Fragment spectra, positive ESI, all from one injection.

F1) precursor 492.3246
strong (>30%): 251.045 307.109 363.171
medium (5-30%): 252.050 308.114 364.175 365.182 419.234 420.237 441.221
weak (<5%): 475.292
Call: Best ion formula, uncertain: C28H47NO4P+. This ion alone may not settle the call. Retention time: 494 s.

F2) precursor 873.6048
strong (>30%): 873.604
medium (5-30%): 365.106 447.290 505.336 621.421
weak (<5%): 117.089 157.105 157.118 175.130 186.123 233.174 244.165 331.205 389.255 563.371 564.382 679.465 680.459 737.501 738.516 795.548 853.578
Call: Neutral losses: C6H6 to 795.548. Formula: undetermined. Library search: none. Retention time: 638 s.

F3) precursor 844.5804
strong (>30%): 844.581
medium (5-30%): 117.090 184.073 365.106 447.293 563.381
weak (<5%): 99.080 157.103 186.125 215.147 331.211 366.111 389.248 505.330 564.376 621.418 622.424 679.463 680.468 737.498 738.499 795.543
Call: Best ion formula, uncertain: C49H83NO8P+. This scan alone may not settle the call. Estimated probability 0.62. Retention time: 625 s.
Peak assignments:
  m/z 844.581 C49H83NO8P+ (precursor)
  m/z 738.499 C41H73NO8P+
  m/z 564.376 C32H55NO5P+
  m/z 563.381 C33H56O5P+
  m/z 331.211 C20H29NO3+•
  m/z 186.125 C13H16N+
  m/z 184.073 C12H10NO+
  m/z 117.090 C6H13O2+
  m/z 99.080 C6H11O+

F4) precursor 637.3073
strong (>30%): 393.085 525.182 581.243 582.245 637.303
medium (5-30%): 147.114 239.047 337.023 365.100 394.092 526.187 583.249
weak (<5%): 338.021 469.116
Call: Best ion formula, uncertain: C33H51O8P2+. Retention time: 526 s.

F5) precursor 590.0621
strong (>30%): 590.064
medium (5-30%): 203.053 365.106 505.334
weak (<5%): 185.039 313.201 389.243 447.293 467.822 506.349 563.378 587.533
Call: Reads as inorganic or metal-containing ion. This scan alone may not settle the call. Estimated probability 0.60. Retention time: 638 s.

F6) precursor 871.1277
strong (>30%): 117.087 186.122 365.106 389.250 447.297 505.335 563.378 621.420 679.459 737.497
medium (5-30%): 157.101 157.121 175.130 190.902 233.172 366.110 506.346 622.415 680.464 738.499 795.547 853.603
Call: By mass alone: 157.121 C9H17O2+. Formula: undetermined. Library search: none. Retention time: 639 s.

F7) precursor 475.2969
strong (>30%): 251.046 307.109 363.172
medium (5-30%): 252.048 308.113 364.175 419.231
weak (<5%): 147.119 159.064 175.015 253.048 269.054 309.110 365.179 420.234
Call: Likely formula C28H43O4P ([M+H]+, ion C28H44O4P+). Retention time: 493 s.

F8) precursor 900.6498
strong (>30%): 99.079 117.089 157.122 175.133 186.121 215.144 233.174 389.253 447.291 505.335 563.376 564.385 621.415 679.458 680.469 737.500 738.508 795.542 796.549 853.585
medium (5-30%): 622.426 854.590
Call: By mass alone: 157.122 C9H17O2+. Formula: undetermined. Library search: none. Retention time: 652 s.

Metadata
Source given for the study: food metagenome
Acquired on: maXis
Study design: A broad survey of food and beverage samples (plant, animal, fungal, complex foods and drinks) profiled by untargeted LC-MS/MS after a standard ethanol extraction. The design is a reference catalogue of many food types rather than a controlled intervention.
Setting: solid material, frozen
Method: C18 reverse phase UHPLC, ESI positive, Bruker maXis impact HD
Extract: ethanol-water (19:1)
Material: Hard_candy
Food category: food_source_plant
Data set: GFOP - Food - Beverage - Data set 1
